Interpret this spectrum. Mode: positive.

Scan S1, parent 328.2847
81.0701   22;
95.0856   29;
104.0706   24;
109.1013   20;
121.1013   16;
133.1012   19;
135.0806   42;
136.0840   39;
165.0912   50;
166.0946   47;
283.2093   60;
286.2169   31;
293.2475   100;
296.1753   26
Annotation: Ion formula probably C19H38NO3+. Confidence 0.82. RT = 10.4 min.
Peak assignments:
  293.2475 C19H33O2+ loss of H2O + NH3
  165.0912 C10H13O2+
  135.0806 C9H11O+
  133.1012 C10H13+
  121.1013 C9H13+
  109.1013 C8H13+
  95.0856 C7H11+
  81.0701 C6H9+

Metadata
Source given for the study: environmental samples
Instrument: Q Exactive
Study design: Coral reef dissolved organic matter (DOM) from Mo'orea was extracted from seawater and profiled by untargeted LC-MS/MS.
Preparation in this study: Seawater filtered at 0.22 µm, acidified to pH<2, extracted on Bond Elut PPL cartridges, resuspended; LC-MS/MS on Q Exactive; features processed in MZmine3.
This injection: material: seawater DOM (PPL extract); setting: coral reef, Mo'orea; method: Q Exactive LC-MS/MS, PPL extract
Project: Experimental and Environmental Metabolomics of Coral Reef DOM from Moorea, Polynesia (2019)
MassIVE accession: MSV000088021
